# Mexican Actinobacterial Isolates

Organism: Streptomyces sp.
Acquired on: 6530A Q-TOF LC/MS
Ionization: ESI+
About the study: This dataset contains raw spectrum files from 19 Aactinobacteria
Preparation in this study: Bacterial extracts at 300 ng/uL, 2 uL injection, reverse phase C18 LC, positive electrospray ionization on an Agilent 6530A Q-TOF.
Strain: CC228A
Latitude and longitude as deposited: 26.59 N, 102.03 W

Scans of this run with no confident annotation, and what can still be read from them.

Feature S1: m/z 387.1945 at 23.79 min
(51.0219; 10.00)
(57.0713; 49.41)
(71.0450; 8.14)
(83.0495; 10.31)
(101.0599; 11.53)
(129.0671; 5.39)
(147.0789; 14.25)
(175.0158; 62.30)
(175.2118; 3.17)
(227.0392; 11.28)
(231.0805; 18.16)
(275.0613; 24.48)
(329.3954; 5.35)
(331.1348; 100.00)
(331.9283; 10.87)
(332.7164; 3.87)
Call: Precursor loses C4H8 to 331.1348. Small ions: 57.0713 C4H9+.

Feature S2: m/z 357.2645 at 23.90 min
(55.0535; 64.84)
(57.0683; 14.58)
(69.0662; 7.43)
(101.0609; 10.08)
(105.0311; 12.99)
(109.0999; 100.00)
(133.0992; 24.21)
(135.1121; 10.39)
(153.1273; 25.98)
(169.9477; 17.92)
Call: Small ions: 57.0683 C4H9+, 55.0535 C4H7+.

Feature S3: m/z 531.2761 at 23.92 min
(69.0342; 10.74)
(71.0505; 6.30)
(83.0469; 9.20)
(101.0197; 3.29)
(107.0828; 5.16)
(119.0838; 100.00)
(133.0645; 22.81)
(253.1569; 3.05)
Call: Tentative formulas, best first: C24H44NaO11+, score 0.12.

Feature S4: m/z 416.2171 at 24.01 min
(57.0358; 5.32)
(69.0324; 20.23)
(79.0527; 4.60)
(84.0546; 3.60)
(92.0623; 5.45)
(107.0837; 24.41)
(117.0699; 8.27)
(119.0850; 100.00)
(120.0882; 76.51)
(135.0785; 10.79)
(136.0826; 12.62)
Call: Tentative formulas, best first: C22H30N3O5+, score 0.13.

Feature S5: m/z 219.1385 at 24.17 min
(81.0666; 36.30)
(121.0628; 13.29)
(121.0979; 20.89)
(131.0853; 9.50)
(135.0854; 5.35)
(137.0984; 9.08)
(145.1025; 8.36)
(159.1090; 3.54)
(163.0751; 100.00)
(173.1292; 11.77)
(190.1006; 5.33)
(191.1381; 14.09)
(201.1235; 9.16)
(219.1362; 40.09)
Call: Best ion formula, uncertain: C14H19O2+. This spectrum alone may not be enough to confirm it. Confidence 0.57.
Peaks:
  219.1362 precursor
  163.0751 C10H11O2+ (C4H8 lost)
  145.1025 C11H13+ (C3H6O2 lost)
  131.0853 C10H11+ (C4H8O2 lost)

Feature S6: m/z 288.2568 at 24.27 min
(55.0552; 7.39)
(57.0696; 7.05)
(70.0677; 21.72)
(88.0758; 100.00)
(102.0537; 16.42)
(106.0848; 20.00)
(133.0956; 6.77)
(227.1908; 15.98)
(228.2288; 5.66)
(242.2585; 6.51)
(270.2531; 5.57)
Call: Tentatively Lauryl diethanolamide, CCCCCCCCCCCC(=O)N(CCO)CCO or a related isomer (C16H33NO3, [M+H]+). Confidence 0.55.
Possible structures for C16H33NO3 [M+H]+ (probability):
  Lauryl diethanolamide, CCCCCCCCCCCC(=O)N(CCO)CCO (0.43)
  none of these (0.57)
Peaks:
  106.0848 C4H12NO2+
  102.0537 C4H8NO2+
  88.0758 C4H10NO+
  57.0696 C4H9+
  55.0552 C4H7+

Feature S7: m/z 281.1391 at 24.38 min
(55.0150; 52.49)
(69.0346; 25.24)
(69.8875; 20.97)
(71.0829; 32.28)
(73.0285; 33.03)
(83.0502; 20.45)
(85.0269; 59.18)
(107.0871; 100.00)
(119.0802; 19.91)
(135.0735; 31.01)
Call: Best ion formula, uncertain: C15H21O5+. Confidence 0.68.
Peaks:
  107.0871 C8H11+
  85.0269 C4H5O2+
  83.0502 C5H7O+
  73.0285 C3H5O2+
  69.0346 C4H5O+

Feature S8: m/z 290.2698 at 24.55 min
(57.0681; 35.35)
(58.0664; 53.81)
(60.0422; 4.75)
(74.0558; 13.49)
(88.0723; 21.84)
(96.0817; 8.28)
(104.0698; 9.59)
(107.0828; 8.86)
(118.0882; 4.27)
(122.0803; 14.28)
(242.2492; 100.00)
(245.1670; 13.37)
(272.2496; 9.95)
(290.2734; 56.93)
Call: Small ions: 122.0803 C4H12NO3+, 104.0698 C4H10NO2+, 58.0664 C3H8N+, 57.0681 C4H9+. Tentative formulas, best first: C16H36NO3+, score 0.43.

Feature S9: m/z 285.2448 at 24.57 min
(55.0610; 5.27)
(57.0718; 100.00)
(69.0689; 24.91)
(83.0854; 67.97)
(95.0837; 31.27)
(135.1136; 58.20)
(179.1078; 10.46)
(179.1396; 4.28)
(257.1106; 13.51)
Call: Small ions: 83.0854 C6H11+, 69.0689 C5H9+, 57.0718 C4H9+.

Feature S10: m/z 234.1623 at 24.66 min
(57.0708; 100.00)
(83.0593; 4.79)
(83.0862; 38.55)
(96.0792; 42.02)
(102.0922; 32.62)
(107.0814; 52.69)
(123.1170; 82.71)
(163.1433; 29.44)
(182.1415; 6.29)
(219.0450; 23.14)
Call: Small ions: 83.0862 C6H11+, 57.0708 C4H9+.

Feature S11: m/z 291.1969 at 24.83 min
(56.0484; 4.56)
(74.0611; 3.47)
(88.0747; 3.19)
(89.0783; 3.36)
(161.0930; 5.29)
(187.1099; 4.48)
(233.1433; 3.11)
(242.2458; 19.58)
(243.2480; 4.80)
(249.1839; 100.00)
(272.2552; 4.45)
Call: Precursor loses C2H2O to 249.1839. Tentative formulas, best first: C18H27O3+, score 0.30.

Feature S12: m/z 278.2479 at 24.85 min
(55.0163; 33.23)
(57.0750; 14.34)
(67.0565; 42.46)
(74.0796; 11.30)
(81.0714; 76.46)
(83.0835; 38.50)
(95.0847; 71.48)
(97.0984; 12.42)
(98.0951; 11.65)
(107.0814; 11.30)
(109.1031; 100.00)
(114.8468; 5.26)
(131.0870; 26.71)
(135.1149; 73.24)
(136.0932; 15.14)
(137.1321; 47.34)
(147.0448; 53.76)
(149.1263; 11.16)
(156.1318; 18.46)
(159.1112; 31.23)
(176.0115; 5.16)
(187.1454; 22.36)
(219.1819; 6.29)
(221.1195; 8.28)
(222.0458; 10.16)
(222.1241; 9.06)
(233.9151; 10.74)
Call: Best ion formula, uncertain: C18H32NO+. Much of the strong signal is not assigned to this ion.

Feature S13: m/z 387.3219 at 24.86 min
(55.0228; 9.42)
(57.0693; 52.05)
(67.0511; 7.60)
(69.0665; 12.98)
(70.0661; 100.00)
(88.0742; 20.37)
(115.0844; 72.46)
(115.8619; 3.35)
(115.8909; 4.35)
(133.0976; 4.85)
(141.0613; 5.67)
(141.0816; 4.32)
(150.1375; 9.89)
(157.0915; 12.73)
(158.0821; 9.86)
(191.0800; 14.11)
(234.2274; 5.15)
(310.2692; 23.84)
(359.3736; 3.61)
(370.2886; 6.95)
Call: Ion C21H43N2O4+, likely [M+H]+ of C21H42N2O4; structure open. Confidence 0.81.
Peaks:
  158.0821 C7H12NO3+
  133.0976 C5H13N2O2+
  88.0742 C4H10NO+
  70.0661 C4H8N+
  57.0693 C4H9+

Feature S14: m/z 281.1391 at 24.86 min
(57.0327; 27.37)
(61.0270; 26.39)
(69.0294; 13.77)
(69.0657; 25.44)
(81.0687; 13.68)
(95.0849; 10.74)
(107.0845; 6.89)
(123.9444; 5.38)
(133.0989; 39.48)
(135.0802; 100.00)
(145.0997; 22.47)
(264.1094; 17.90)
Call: Precursor loses C6H10O4 to 135.0802. Small ions: 61.0270 C2H5O2+, 57.0327 C3H5O+.

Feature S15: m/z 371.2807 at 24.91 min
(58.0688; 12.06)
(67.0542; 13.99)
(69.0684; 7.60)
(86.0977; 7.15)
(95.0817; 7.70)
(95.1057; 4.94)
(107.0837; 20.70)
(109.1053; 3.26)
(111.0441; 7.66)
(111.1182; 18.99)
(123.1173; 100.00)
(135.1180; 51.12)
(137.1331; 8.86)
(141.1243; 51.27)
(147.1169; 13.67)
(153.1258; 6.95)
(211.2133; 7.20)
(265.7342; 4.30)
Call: Small ions: 137.1331 C10H17+, 135.1180 C10H15+, 111.1182 C8H15+, 86.0977 C5H12N+, 69.0684 C5H9+. Tentative formulas, best first: C22H35N4O+, score 0.14.

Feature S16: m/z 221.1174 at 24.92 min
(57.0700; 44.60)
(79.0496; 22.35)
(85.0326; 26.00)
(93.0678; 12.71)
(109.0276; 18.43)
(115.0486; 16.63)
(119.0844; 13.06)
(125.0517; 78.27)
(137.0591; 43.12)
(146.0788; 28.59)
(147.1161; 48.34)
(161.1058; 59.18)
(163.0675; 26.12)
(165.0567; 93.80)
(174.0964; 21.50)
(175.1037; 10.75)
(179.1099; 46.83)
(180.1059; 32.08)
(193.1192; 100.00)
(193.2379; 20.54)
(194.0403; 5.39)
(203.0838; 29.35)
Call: The ion is C13H17O3+. A better scan would help confirm this. Much of the strong signal is not assigned to this ion.

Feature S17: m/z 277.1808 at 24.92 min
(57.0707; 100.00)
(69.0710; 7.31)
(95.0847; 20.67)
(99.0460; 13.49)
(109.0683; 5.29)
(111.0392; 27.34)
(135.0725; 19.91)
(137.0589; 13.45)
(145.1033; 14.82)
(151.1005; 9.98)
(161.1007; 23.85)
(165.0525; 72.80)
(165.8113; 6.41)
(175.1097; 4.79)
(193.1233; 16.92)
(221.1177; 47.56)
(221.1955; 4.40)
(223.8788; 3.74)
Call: Ion C17H25O3+, likely [M+H]+ of C17H24O3; structure open. Confidence 0.76.
Peaks:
  221.1177 C13H17O3+ (C4H8 lost)
  193.1233 C12H17O2+ (C5H8O lost)
  137.0589 C8H9O2+
  99.0460 C5H7O2+
  95.0847 C7H11+
  69.0710 C5H9+
  57.0707 C4H9+

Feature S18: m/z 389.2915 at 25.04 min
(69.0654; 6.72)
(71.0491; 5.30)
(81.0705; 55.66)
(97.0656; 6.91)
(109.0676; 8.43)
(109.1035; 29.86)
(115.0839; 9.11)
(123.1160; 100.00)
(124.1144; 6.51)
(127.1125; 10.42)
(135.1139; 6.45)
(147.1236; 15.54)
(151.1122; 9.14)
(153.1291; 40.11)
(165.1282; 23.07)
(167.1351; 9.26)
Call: Small ions: 153.1291 C10H17O+, 147.1236 C5H15N4O+, 81.0705 C6H9+. Tentative formulas, best first: C21H41O6+, score 0.47; C22H37N4O2+, score 0.13.

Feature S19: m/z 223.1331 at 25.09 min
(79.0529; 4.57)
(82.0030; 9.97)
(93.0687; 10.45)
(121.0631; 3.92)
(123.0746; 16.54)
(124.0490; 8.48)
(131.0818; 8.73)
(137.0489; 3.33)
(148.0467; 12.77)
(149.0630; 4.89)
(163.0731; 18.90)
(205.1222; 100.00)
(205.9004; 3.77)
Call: Ion C13H19O3+, likely [M+H]+ of C13H18O3; structure open. Confidence 0.87.
Peaks:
  205.1222 C13H17O2+ (H2O lost)
  93.0687 C7H9+
  79.0529 C6H7+
